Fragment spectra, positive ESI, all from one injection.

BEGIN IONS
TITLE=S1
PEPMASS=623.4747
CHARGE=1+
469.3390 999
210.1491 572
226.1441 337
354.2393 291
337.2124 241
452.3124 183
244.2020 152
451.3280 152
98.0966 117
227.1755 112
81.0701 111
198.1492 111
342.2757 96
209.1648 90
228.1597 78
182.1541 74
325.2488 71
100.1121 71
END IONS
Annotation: Fragments with one fitting formula: 100.1121 C6H14N+, 98.0966 C6H12N+, 81.0701 C6H9+. Candidate ion formulas, none certain: C34H63N4O6+ (100% of fragment height). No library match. Observed at 8.8 min.

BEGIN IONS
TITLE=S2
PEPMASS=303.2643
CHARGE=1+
226.1802 999 C13H24NO2+ (C3H11NO lost)
258.2065 199 C14H28NO3+ (C2H7N lost)
259.1905 111
180.1747 90
163.1481 77 C12H19+ (C4H16N2O3 lost)
285.1848 63
173.1326 56
107.0855 53 C8H11+ (C8H24N2O3 lost)
95.0855 52 C7H11+
81.0701 51 C6H9+
181.1586 49
285.1490 47
121.1012 40 C9H13+ (C7H22N2O3 lost)
93.0699 39
208.1697 36
119.0855 30
END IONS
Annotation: Ion formula probably C16H35N2O3+. Estimated probability 0.60. Observed at 9.2 min.

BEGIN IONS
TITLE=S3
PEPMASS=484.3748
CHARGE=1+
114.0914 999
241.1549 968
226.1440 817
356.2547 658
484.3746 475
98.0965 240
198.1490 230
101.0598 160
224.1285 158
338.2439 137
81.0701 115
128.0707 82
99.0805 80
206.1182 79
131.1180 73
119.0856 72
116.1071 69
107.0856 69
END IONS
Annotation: Candidate ion formulas, none certain: C26H50N3O5+ (97% of fragment height). Top candidate: [M+H]+ of C26H49N3O5. Under C26H50N3O5+: assigned ions: 356.2547 C18H34N3O4+, 338.2439 C18H32N3O3+, 241.1549 C12H21N2O3+, 226.1440 C12H20NO3+, 224.1285 C12H18NO3+, 206.1182 C12H16NO2+, 198.1490 C11H20NO2+, 131.1180 C6H15N2O+, 128.0707 C6H10NO2+, 119.0856 C9H11+, 116.1071 C6H14NO+, 114.0914 C6H12NO+, 107.0856 C8H11+, 101.0598 C5H9O2+, 99.0805 C6H11O+, 98.0965 C6H12N+, 81.0701 C6H9+. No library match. Observed at 8.7 min.

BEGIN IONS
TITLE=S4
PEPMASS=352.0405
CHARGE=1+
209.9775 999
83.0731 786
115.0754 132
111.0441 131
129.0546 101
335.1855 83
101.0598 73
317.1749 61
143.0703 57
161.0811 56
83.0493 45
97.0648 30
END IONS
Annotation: Fragments with one fitting formula: 143.0703 C7H11O3+, 129.0546 C6H9O3+, 115.0754 C6H11O2+, 111.0441 C6H7O2+, 101.0598 C5H9O2+. Candidate ion formulas, none certain: C16H15ClNO4S+ (78% of fragment height). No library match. Observed at 8.6 min.

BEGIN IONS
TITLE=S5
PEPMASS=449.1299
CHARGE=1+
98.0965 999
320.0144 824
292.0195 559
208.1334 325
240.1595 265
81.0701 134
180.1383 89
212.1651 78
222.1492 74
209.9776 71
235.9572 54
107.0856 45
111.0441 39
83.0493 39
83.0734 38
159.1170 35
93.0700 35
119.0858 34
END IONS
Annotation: Fragments with one fitting formula: 98.0965 C6H12N+, 81.0701 C6H9+. Candidate ion formulas, none certain: C22H26ClN2O4S+ (100% of fragment height). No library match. Observed at 8.9 min.

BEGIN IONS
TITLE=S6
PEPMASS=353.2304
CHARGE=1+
353.2315 999 C18H34NaO5+ (precursor)
95.0855 103 C7H11+
95.0493 89 C6H7O+
121.1012 86 C9H13+
107.0857 85 C8H11+
81.0701 83 C6H9+
119.0856 77 C9H11+
93.0700 76 C7H9+
85.0650 72 C5H9O+
109.1012 72 C8H13+
109.0648 68 C7H9O+
133.1013 62 C10H13+
123.0805 62 C8H11O+
198.1497 61
336.1887 55
145.1012 53 C11H13+
159.1166 53 C12H15+ (C6H19NaO5 lost)
137.0961 50 C9H13O+
END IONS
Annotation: C18H34NaO5+; most likely C18H34O5 as [M+Na]+. No structure assigned. A better scan would help confirm this. Estimated probability 0.70. Observed at 9.2 min.

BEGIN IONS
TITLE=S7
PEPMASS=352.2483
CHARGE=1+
229.1588 999
201.1638 891 C15H21+ (C5H13NO4 lost)
317.2115 742 C20H29O3+ (H2O + NH3 lost)
299.2004 705 C20H27O2+ (2 H2O + NH3 lost)
335.2224 413 C20H31O4+ (NH3 lost)
271.2059 329 C19H27O+ (CH7NO3 lost)
335.1852 316
317.1750 236
247.1696 176 C16H23O2+ (C4H11NO2 lost)
303.1595 173
289.1798 165 C18H25O3+ (C2H9NO lost)
257.1537 164 C17H21O2+ (C3H13NO2 lost)
159.1171 132 C12H15+ (C8H19NO4 lost)
199.1489 121
119.0857 120 C9H11+
285.1489 114
145.1012 107 C11H13+
335.1488 103
END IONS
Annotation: C20H34NO4+; most likely C20H30O4 as [M+NH4]+. No structure assigned. Estimated probability 0.99. Observed at 9.1 min.

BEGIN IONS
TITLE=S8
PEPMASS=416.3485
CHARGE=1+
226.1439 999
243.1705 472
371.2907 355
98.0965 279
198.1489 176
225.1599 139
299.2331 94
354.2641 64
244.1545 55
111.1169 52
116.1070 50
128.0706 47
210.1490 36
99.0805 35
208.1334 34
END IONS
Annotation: Precursor loses C2H7N to 371.2907. Candidate ion formulas, none certain: C22H46N3O4+ (96% of fragment height). Under C22H46N3O4+: assigned ions: 371.2907 C20H39N2O4+, 299.2331 C16H31N2O3+, 244.1545 C12H22NO4+, 243.1705 C12H23N2O3+, 226.1439 C12H20NO3+, 225.1599 C12H21N2O2+, 198.1489 C11H20NO2+, 128.0706 C6H10NO2+, 116.1070 C6H14NO+, 111.1169 C8H15+, 98.0965 C6H12N+. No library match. Observed at 8.8 min.

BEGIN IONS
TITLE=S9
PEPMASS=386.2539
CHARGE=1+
207.1018 999 C12H15O3+ (C8H21NO3 lost)
177.1276 492 C12H17O+
87.0442 347 C4H7O2+
121.0649 299 C8H9O+
263.1644 207
313.1650 164 C16H25O6+ (C4H11N lost)
163.0756 114 C10H11O2+
351.2181 53
133.0861 32
219.1380 31
END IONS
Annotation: Likely Cc1cc(CCC(=O)OCCOCCOCCO)cc(C(C)(C)C)c1O (C20H32O6, [M+NH4]+). Likely class: Benzene and substituted derivatives. Estimated probability 0.79. Observed at 8.9 min.
Structure candidates for C20H32O6 [M+NH4]+, most likely first: 0.79 Cc1cc(CCC(=O)OCCOCCOCCO)cc(C(C)(C)C)c1O; 0.21 not listed

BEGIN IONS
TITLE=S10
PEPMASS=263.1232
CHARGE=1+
263.1232 999 C13H24ClOS+ (precursor)
95.0855 769 C7H11+ (C6H13ClOS lost)
177.1638 678 C13H21+ (H3ClOS lost)
227.1465 584 C13H23OS+ (HCl lost)
81.0700 571 C6H9+ (C7H15ClOS lost)
121.1012 520 C9H13+ (C4H11ClOS lost)
107.0855 353 C8H11+ (C5H13ClOS lost)
117.0369 318 C5H9OS+ (C8H15Cl lost)
109.1012 277 C8H13+ (C5H11ClOS lost)
77.0058 257 C2H5OS+ (C11H19Cl lost)
93.0699 254 C7H9+ (C6H15ClOS lost)
137.1325 252 C10H17+ (C3H7ClOS lost)
135.1168 229 C10H15+ (C3H9ClOS lost)
143.0622 182 C8H12Cl+ (C5H12OS lost)
103.0212 167 C4H7OS+ (C9H17Cl lost)
157.0779 128 C9H14Cl+ (C4H10OS lost)
123.1168 122 C9H15+ (C4H9ClOS lost)
79.0544 122 C6H7+ (C7H17ClOS lost)
END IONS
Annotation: Ion formula probably C13H24ClOS+. Estimated probability 0.53. Observed at 8.9 min.

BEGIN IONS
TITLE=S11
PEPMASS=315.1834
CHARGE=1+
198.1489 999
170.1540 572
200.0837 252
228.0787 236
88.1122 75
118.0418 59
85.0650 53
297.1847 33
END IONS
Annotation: Fragments with one fitting formula: 170.1540 C10H20NO+, 88.1122 C5H14N+, 85.0650 C5H9O+. No formula scored well. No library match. Observed at 8.6 min.

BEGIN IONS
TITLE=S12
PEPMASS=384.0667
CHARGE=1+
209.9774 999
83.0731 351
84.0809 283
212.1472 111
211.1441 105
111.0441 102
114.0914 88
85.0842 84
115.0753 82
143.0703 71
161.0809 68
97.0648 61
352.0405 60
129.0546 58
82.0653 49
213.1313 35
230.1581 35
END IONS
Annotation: Candidate ion formulas, none certain: C10H20NNaO11P+ (71% of fragment height); C17H19ClNO5S+ (76% of fragment height). Top candidate: [M+Na]+ of C10H20NO11P. Under C10H20NNaO11P+: fragments: 352.0405 C9H16NNaO10P+, 209.9774 C2H6NNaO7P+, 161.0809 C7H13O4+, 143.0703 C7H11O3+, 129.0546 C6H9O3+, 115.0753 C6H11O2+, 114.0914 C6H12NO+, 111.0441 C6H7O2+, 97.0648 C6H9O+, 84.0809 C5H10N+, 82.0653 C5H8N+. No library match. Observed at 8.6 min.

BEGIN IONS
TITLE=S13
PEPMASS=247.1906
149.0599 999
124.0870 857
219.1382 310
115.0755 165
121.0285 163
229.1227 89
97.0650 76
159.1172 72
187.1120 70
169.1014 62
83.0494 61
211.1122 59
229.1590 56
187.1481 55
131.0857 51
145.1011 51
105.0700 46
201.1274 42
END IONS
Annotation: Ion formula probably C13H27O4+. Another ion of the same compound would help confirm this. Observed at 8.8 min.

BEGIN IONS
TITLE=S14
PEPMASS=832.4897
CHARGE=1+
99.0441 999 C5H7O2+
89.0598 207 C4H9O2+
133.0860 131 C6H13O3+
177.1119 51 C8H17O4+
143.0703 49 C7H11O3+
87.0441 44 C4H7O2+
99.0804 38
END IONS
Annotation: C38H74NO18+; most likely C38H70O18 as [M+NH4]+. No structure assigned. Estimated probability 0.74. Observed at 8.7 min.

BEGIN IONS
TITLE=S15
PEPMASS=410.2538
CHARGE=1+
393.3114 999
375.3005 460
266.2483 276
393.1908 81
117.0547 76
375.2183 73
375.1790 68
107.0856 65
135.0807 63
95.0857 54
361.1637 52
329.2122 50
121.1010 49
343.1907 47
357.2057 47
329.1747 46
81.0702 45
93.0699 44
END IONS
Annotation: Ion formula probably C22H36NO6+. Some main peaks are unassigned, so the spectrum may be mixed. Observed at 9.0 min.

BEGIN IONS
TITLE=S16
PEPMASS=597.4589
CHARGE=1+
210.1489 999 C12H20NO2+
597.4587 663 C32H61N4O6+ (precursor)
226.1439 519 C12H20NO3+
354.2386 472 C18H32N3O4+
469.3387 454 C24H45N4O5+ (C8H16O lost)
337.2123 384 C18H29N2O4+
244.2021 242 C12H26N3O2+
452.3123 214 C24H42N3O5+ (C8H19NO lost)
98.0965 208 C6H12N+
227.1756 188 C12H23N2O2+
198.1489 183 C11H20NO2+
451.3282 166 C24H43N4O4+ (C8H18O2 lost)
209.1649 145 C12H21N2O+
100.1121 143 C6H14N+
228.1596 143 C12H22NO3+
182.1540 135 C11H20NO+
336.2283 120 C18H30N3O3+
128.0706 117 C6H10NO2+
END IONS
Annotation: C32H61N4O6+; most likely C32H60N4O6 as [M+H]+. No structure assigned. Estimated probability 0.72. Observed at 8.8 min.

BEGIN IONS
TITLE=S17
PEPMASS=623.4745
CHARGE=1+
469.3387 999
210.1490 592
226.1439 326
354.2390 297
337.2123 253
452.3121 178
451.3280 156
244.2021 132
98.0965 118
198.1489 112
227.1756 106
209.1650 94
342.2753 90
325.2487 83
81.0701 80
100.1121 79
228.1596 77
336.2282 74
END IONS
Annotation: Fragments with one fitting formula: 100.1121 C6H14N+, 98.0965 C6H12N+, 81.0701 C6H9+. Candidate ion formulas, none certain: C34H63N4O6+ (100% of fragment height). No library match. Observed at 9.2 min.

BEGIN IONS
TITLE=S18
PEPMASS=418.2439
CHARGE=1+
201.1122 999 C10H17O4+
129.0547 568 C6H9O3+
111.0442 483 C6H7O2+
147.0653 390 C6H11O4+
232.1099 389
233.1134 362
101.0598 291 C5H9O2+
383.2256 258
107.0857 255 C8H11+
205.1189 248
183.1017 245 C10H15O3+
204.1153 231 C13H16O2+•
401.2241 226
95.0857 218 C7H11+
93.0700 217 C7H9+
401.2013 217
85.0648 214 C5H9O+
81.0701 206 C6H9+
END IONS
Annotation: Composition C20H36NO8+; not identified further. A better scan would help confirm this. Estimated probability 0.97. Observed at 9.1 min.

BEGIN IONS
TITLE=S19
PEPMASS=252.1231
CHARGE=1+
252.1233 999 C13H18NO4+ (precursor)
224.0919 815 C11H14NO4+ (C2H4 lost)
196.0605 777 C9H10NO4+ (C4H8 lost)
178.0501 25
END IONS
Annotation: Likely CCOC(=O)c1cc(C(=O)OCC)c(C)nc1C (C13H17NO4, [M+H]+). Likely class: Pyridines and derivatives. Estimated probability 0.73. Observed at 9.1 min.
Structure candidates for C13H17NO4 [M+H]+, most likely first: 0.73 CCOC(=O)c1cc(C(=O)OCC)c(C)nc1C; 0.08 diethyl 2-ethylpyridine-3,5-dicarboxylate, CCOC(=O)c1cnc(CC)c(C(=O)OCC)c1; 0.19 not listed

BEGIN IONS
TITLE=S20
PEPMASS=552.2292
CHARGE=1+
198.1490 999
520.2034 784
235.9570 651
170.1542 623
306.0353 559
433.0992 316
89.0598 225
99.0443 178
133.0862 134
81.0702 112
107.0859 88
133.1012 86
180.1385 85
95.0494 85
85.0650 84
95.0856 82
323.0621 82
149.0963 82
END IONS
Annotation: Precursor loses CH4O to 520.2034. Fragments with one fitting formula: 170.1542 C10H20NO+, 149.0963 C10H13O+, 133.1012 C10H13+, 133.0862 C6H13O3+, 107.0859 C8H11+, 99.0443 C5H7O2+, 95.0856 C7H11+, 95.0494 C6H7O+, 89.0598 C4H9O2+, 85.0650 C5H9O+, 81.0702 C6H9+. Candidate ion formulas, none certain: C20H40N3NaO11P+ (94% of fragment height). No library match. Observed at 8.4 min.

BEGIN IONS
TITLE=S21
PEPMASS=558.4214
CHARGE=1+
117.0911 999 C6H13O2+
175.1330 436 C9H19O3+
233.1749 166 C12H25O4+
115.0754 111 C6H11O2+
99.0805 46 C6H11O+
541.3928 38
291.2166 34
101.0962 33
END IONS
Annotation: [M+NH4]+ of C27H56O10; best candidate, uncertain: PPG (9), CC(O)COC(C)COC(C)COC(C)COC(C)COC(C)COC(C)COC(C)COC(C)CO. Likely class: Organooxygen compounds. Estimated probability 0.67. Observed at 8.6 min.
Structure candidates for C27H56O10 [M+NH4]+, most likely first: 0.67 PPG (9), CC(O)COC(C)COC(C)COC(C)COC(C)COC(C)COC(C)COC(C)COC(C)CO; 0.33 not listed

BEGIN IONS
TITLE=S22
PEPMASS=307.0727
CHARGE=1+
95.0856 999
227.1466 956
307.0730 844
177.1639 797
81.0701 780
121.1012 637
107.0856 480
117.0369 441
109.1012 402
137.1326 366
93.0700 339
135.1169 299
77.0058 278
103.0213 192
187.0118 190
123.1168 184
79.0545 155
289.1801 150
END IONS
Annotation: Fragments with one fitting formula: 121.1012 C9H13+, 109.1012 C8H13+, 107.0856 C8H11+, 95.0856 C7H11+, 93.0700 C7H9+, 81.0701 C6H9+, 79.0545 C6H7+. No formula scored well. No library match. Observed at 9.2 min.

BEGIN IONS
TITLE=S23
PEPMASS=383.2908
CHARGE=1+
84.0810 999 C5H10N+
226.1440 741 C12H20NO3+ (C9H19NO lost)
211.1443 706 C11H19N2O2+ (C10H20O2 lost)
243.1704 398 C12H23N2O3+ (C9H16O lost)
198.1489 308 C11H20NO2+ (C10H19NO2 lost)
98.0965 229 C6H12N+
81.0701 226 C6H9+
229.1552 202 C11H21N2O3+ (C10H18O lost)
212.1285 193 C11H18NO3+ (C10H21NO lost)
192.1383 191 C12H18NO+ (C9H21NO3 lost)
194.1177 173 C11H16NO2+ (C10H23NO2 lost)
128.0706 152 C6H10NO2+
123.1168 115 C9H15+
95.0856 110 C7H11+
348.1898 107
109.1013 103 C8H13+
119.0856 88 C9H11+
107.0856 85 C8H11+
END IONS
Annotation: Ion formula probably C21H39N2O4+. Another ion of the same compound would help confirm this. Estimated probability 0.68. Observed at 8.7 min.

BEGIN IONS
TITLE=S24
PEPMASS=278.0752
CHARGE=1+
278.0754 999 C11H21BrNO2+ (precursor)
198.1489 660 C11H20NO2+ (HBr lost)
85.0649 343 C5H9O+ (C6H12BrNO lost)
128.0707 278 C6H10NO2+ (C5H11Br lost)
96.0445 198 C5H6NO+ (C6H15BrO lost)
189.9864 76 C6H9BrNO+ (C5H12O lost)
142.0865 68 C7H12NO2+ (C4H9Br lost)
110.0602 68 C6H8NO+ (C5H13BrO lost)
261.1501 54
148.9597 49 C4H6BrO+ (C7H15NO lost)
166.1228 47 C10H16NO+ (CH5BrO lost)
88.1122 46 C5H14N+ (C6H7BrO2 lost)
175.9705 42 C5H7BrNO+ (C6H14O lost)
112.0757 32 C6H10NO+ (C5H11BrO lost)
243.1396 27
260.1703 21
95.0855 20
END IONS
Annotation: Ion formula probably C11H21BrNO2+. Estimated probability 0.55. Observed at 8.9 min.

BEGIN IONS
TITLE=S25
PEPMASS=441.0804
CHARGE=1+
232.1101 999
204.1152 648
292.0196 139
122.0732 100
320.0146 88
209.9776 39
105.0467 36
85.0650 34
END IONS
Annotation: Candidate ion formulas, none certain: C20H23Cl2N2O3S+ (100% of fragment height). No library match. Observed at 9.0 min.

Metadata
Source given for the study: environmental samples
Mass spectrometer: Q Exactive
Study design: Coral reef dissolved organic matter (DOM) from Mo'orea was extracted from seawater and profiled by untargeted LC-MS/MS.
Setting: coral reef, Mo'orea
Material: seawater DOM (PPL extract)
Method: Q Exactive LC-MS/MS, PPL extract
Data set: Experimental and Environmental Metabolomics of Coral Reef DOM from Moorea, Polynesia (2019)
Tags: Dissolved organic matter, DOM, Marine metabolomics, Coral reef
